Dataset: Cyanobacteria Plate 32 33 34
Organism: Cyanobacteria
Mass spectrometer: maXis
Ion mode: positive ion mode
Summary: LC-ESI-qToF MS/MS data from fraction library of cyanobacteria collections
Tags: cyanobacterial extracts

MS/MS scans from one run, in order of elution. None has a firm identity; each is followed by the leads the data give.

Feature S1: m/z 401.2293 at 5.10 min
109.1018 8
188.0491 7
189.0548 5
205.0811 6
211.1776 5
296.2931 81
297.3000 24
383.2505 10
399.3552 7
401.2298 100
Ion formula probably C22H34NaO5+. This scan alone may not settle the call. Some main peaks are unassigned, so the spectrum may be mixed.

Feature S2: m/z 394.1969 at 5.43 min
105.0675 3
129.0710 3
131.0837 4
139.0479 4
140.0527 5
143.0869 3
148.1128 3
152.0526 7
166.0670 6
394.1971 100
Small ions: 148.1128 C10H14N+.

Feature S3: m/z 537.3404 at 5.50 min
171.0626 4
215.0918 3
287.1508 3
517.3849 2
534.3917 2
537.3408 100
Tentatively CC(C)(C)CC(C)(C)c1ccc(OCCOCCOCCOCCOCCOCCOCCO)cc1 (C28H50O8, [M+Na]+).

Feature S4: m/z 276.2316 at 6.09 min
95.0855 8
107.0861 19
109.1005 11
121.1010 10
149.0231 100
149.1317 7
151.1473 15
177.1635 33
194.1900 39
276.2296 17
Composition C18H30NO+; not identified further.
Fragment ions: 276.2296 precursor; 194.1900 C13H24N+ loss of C5H6O; 177.1635 C13H21+ loss of C5H9NO; 151.1473 C11H19+ loss of C7H11NO; 149.1317 C11H17+ loss of C7H13NO; 121.1010 C9H13+ loss of C9H17NO; 109.1005 C8H13+ loss of C10H17NO; 107.0861 C8H11+ loss of C10H19NO; 95.0855 C7H11+ loss of C11H19NO

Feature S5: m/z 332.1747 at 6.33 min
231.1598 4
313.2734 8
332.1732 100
Composition C18H28ClNNaO+; not identified further. Another ion of the same compound would help confirm this.

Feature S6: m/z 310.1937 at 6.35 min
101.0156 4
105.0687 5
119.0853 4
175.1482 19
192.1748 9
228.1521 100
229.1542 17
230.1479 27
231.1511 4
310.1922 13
Likely Janthielamide, CC(C)=CC(=O)NCCC(C)C=CCC(C)C=CC=CCl or a close isomer (C18H28ClNO, [M+H]+). Likely class: Fatty Acyls.
Fragment ions: 310.1922 precursor; 228.1521 C13H23ClN+ loss of C5H6O; 192.1748 C13H22N+ loss of C5H7ClO; 175.1482 C13H19+ loss of C5H10ClNO; 101.0156 C5H6Cl+
Ranked candidates for C18H28ClNO [M+H]+: 0.79 Janthielamide, CC(C)=CC(=O)NCCC(C)C=CCC(C)C=CC=CCl; 0.21 other

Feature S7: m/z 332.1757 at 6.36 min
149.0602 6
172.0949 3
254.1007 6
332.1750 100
Composition C18H28ClNNaO+; not identified further. Another ion of the same compound would help confirm this.

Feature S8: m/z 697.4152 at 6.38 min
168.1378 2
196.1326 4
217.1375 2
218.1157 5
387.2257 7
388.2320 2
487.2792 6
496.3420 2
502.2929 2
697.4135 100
Likely formula C36H58N4O8 ([M+Na]+, ion C36H58N4NaO8+). Likely class: Peptidomimetics.
Fragment ions: 697.4135 precursor; 218.1157 C11H17NNaO2+; 196.1326 C11H18NO2+; 168.1378 C10H18NO+
Ranked candidates for C36H58N4O8 [M+Na]+: 0.43 Veraguamide H, C#CCCCC1OC(=O)C(C(C)C)N(C)C(=O)C2CCCN2C(=O)C(C(C)C)OC(=O)C(C(C)C)N(C)C(=O)C(C(C)C)NC(=O)C1C; 0.57 other

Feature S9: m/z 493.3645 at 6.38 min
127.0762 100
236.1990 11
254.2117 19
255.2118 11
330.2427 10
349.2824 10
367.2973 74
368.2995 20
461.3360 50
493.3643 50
Likely formula C28H48N2O5 ([M+H]+, ion C28H49N2O5+). Likely class: Carboxylic acids and derivatives.
Fragment ions: 493.3643 precursor; 461.3360 C27H45N2O4+ loss of CH4O; 330.2427 C21H32NO2+ loss of C7H17NO3; 255.2118 C19H27+; 254.2117 C15H28NO2+; 127.0762 C7H11O2+

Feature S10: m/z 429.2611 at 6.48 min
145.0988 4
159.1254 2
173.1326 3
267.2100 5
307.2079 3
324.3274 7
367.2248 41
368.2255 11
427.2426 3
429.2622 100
Likely formula C24H38O5 ([M+Na]+, ion C24H38NaO5+).
Fragment ions: 429.2622 precursor; 173.1326 C13H17+
Ranked candidates for C24H38O5 [M+Na]+: 0.06 CC(C)(OCCO)C1CC2OC23C2CC=C4CC(O)CCC4(C)C2CC(O)C13C; 0.05 C=CC1(C)CC(OC(C)=O)C2(C)C(C)CCC3(CCC(=O)C32)C(C)C1OCOC; 0.05 C=C1C(O)C23CCC4C(C)(COC(C)=O)CCCC4(C)C2CCC1(OCOC)C3; 0.84 other

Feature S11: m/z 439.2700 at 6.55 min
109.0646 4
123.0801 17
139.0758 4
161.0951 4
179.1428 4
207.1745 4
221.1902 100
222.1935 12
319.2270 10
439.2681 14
Ion formula probably C24H39O7+.
Fragment ions: 439.2681 precursor; 319.2270 C20H31O3+ loss of C4H8O4; 221.1902 C15H25O+; 179.1428 C12H19O+; 161.0951 C11H13O+; 123.0801 C8H11O+; 109.0646 C7H9O+

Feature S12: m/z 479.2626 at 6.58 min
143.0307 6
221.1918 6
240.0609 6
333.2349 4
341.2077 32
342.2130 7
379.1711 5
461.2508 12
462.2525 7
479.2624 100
Likely formula C24H40O8 ([M+Na]+, ion C24H40NaO8+).
Fragment ions: 479.2624 precursor; 461.2508 C24H38NaO7+ loss of H2O; 379.1711 C18H28NaO7+ loss of C6H12O; 341.2077 C20H30NaO3+ loss of C4H10O5; 143.0307 C4H8NaO4+

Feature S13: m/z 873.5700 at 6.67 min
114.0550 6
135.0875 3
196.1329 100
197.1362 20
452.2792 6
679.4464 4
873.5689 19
Ion formula probably C46H77N6O10+.
Fragment ions: 873.5689 precursor; 196.1329 C11H18NO2+; 114.0550 C5H8NO2+

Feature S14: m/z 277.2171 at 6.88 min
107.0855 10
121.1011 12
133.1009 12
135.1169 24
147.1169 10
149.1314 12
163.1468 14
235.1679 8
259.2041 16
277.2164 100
Composition C18H29O2+; not identified further. This scan alone may not settle the call.
Fragment ions: 277.2164 precursor; 259.2041 C18H27O+ loss of H2O; 235.1679 C15H23O2+ loss of C3H6; 149.1314 C11H17+ loss of C7H12O2; 147.1169 C11H15+ loss of C7H14O2; 135.1169 C10H15+ loss of C8H14O2; 133.1009 C10H13+ loss of C8H16O2; 121.1011 C9H13+ loss of C9H16O2; 107.0855 C8H11+ loss of C10H18O2

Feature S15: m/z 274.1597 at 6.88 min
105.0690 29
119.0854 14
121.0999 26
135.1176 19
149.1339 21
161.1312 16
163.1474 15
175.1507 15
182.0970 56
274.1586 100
Composition C20H20N+; not identified further. This scan alone may not settle the call.

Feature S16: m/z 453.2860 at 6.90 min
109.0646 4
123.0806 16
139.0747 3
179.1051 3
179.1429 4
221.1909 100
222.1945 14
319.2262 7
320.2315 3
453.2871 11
Ion formula probably C25H41O7+.
Fragment ions: 453.2871 precursor; 319.2262 C20H31O3+ loss of C5H10O4; 221.1909 C15H25O+; 123.0806 C8H11O+

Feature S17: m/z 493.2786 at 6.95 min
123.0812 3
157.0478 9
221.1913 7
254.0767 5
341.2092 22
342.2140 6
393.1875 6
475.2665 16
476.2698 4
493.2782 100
Likely formula C25H42O8 ([M+Na]+, ion C25H42NaO8+).
Fragment ions: 493.2782 precursor; 475.2665 C25H40NaO7+ loss of H2O; 393.1875 C19H30NaO7+ loss of C6H12O; 221.1913 C15H25O+; 157.0478 C5H10NaO4+; 123.0812 C8H11O+
Ranked candidates for C25H42O8 [M+Na]+: 0.16 CCCCCC(O)C=CC1C(=O)CC(O)C1CCCCCCC(=O)OC(CO)COC(C)=O; 0.13 CCCCCC(O)C=CC1C(=O)CC(O)C1CCCCCCC(=O)OCC(CO)OC(C)=O; 0.10 CCCCCC(O)C=CC1C(=O)CC(O)C1CCCCCCC(=O)OCC(O)COC(C)=O; 0.61 other

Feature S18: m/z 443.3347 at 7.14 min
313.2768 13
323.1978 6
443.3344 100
Composition C23H48NaO6+; not identified further. Another ion of the same compound would help confirm this.

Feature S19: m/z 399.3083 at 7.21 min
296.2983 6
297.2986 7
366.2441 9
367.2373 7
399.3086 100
Ion formula probably C26H40NO2+. What was isolated is the M+1 isotope of that ion.

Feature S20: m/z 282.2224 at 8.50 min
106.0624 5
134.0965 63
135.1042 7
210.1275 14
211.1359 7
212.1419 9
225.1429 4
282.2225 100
Tentatively N-phenyl-4-(2,4,4-trimethylpentan-2-yl)aniline, CC(C)(C)CC(C)(C)c1ccc(Nc2ccccc2)cc1 (C20H27N, [M+H]+). Likely class: Benzene and substituted derivatives.
Fragment ions: 282.2225 precursor; 212.1419 C15H18N+ loss of C5H10; 211.1359 C15H17N+•; 210.1275 C15H16N+ loss of C5H12; 135.1042 C9H13N+•; 134.0965 C9H12N+ loss of C11H16
Ranked candidates for C20H27N [M+H]+: 0.57 N-phenyl-4-(2,4,4-trimethylpentan-2-yl)aniline, CC(C)(C)CC(C)(C)c1ccc(Nc2ccccc2)cc1; 0.10 DBDPA, CC(C)(C)c1ccc(Nc2ccc(C(C)(C)C)cc2)cc1; 0.06 4-(2-methylheptan-2-yl)-N-phenylaniline, CCCCCC(C)(C)c1ccc(Nc2ccccc2)cc1; 0.27 other

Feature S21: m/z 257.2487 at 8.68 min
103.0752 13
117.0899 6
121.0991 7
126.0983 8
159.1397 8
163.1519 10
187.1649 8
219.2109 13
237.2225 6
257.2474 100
Likely formula C16H32O2 ([M+H]+, ion C16H33O2+).

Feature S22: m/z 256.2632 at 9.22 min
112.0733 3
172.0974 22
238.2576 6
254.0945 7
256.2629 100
Ion formula probably C16H34NO+.

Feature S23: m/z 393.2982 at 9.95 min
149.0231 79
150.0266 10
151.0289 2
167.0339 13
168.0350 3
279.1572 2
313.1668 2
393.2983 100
Likely formula C22H42O4 ([M+Na]+, ion C22H42NaO4+).

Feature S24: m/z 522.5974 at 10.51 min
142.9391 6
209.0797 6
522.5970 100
Composition C36H76N+; not identified further. This scan alone may not settle the call.

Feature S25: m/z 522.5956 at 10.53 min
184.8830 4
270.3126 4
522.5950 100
Composition C36H76N+; not identified further. This scan alone may not settle the call.

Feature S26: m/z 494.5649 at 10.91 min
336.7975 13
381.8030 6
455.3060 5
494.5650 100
Ion formula probably C34H72N+. This scan alone may not settle the call.

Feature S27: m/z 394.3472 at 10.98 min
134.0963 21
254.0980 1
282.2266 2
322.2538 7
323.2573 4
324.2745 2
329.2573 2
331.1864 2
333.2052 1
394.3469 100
[M+H]+ of C28H43N, probably DODPA, CC(C)(C)CC(C)(C)c1ccc(Nc2ccc(C(C)(C)CC(C)(C)C)cc2)cc1. Likely class: Benzene and substituted derivatives. This scan alone may not settle the call.
Fragment ions: 394.3469 precursor; 322.2538 C23H32N+ (*C(C)(C)c1ccc(Nc2ccc(C(C)(C)CC(C)(C)C)cc2)cc1); 134.0963 C9H12N+
Ranked candidates for C28H43N [M+H]+: 0.76 DODPA, CC(C)(C)CC(C)(C)c1ccc(Nc2ccc(C(C)(C)CC(C)(C)C)cc2)cc1; 0.05 CCC(C)CC(C)(C)c1ccc(Nc2ccc(C(C)(C)CC(C)(C)C)cc2)cc1; 0.19 other

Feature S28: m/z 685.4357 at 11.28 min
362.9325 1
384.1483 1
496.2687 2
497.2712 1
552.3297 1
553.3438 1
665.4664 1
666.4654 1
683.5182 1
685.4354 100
Ion formula probably C42H63NaO4P+. Another ion of the same compound would help confirm this.

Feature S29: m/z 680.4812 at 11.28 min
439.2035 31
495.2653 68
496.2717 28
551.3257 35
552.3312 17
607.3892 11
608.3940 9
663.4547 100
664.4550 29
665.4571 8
[M+NH4]+ of C42H63O4P, probably Tris(2,4-di-tert-butylphenyl)phosphate, CC(C)(C)c1ccc(OP(=O)(Oc2ccc(C(C)(C)C)cc2C(C)(C)C)Oc2ccc(C(C)(C)C)cc2C(C)(C)C)c(C(C)(C)C)c1. Likely class: Organic phosphoric acids and derivatives.
Fragment ions: 663.4547 C42H64O4P+ loss of NH3; 607.3892 C38H56O4P+ loss of C4H11N; 551.3257 C34H48O4P+ loss of C8H19N; 496.2717 C30H41O4P+•; 495.2653 C30H40O4P+ loss of C12H27N; 439.2035 C26H32O4P+
Ranked candidates for C42H63O4P [M+NH4]+: 0.83 Tris(2,4-di-tert-butylphenyl)phosphate, CC(C)(C)c1ccc(OP(=O)(Oc2ccc(C(C)(C)C)cc2C(C)(C)C)Oc2ccc(C(C)(C)C)cc2C(C)(C)C)c(C(C)(C)C)c1; 0.17 other
